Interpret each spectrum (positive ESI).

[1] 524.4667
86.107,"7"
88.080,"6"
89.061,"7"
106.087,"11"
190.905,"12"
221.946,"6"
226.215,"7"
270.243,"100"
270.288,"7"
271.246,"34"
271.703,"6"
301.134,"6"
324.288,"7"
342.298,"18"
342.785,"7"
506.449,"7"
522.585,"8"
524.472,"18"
Ion formula probably C32H62NO4+. Estimated probability 0.57. tR 574 s.
Fragment ions: 524.472 C32H62NO4+ precursor; 342.298 C20H40NO3+; 324.288 C20H38NO2+; 270.243 C16H32NO2+; 226.215 C14H28NO+; 106.087 C4H12NO2+

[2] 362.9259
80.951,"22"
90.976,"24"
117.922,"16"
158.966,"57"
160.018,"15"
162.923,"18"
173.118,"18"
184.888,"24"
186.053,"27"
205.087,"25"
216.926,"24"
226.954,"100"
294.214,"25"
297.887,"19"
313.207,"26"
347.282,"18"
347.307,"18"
Reads as inorganic or metal-containing ion. This scan alone may not settle the call. Estimated probability 0.78. tR 590 s.

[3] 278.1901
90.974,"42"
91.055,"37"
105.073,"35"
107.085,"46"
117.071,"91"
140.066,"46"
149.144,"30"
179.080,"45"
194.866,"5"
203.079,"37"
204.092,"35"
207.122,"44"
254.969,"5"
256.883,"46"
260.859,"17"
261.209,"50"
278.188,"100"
Ion formula probably C20H24N+. This scan alone may not settle the call. Much of the strong signal is not assigned to this ion. tR 577 s.

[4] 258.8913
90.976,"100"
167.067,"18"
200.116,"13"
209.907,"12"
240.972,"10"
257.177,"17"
Reads as inorganic or metal-containing ion. This scan alone may not settle the call. Estimated probability 0.78. tR 586 s.

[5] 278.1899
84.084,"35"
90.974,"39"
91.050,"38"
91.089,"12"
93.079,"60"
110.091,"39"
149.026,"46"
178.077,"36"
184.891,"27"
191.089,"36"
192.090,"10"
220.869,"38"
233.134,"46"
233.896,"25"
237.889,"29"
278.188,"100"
Ion formula probably C20H24N+. This scan alone may not settle the call. Much of the strong signal is not assigned to this ion. tR 578 s.

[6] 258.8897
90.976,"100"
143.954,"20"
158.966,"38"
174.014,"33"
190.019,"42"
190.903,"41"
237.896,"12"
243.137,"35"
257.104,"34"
Ion formula probably C7H3Cl4O2+. This scan alone may not settle the call. Much of the strong signal is not assigned to this ion. tR 589 s.

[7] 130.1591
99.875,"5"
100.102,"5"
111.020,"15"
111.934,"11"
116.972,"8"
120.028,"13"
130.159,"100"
Ion formula probably C8H20N+. tR 589 s.

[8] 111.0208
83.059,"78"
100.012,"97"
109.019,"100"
Ion formula probably C2H8O3P+. This scan alone may not settle the call. Much of the strong signal is not assigned to this ion. tR 578 s.

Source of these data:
Organism or sample type: Homo sapiens
Mass spectrometer: maXis
Treatment: personal products resumed
Material: skin swab, Face
Method: C18 positive ESI, maXis Q-TOF
Time: week 9
Clinical group: healthy
Data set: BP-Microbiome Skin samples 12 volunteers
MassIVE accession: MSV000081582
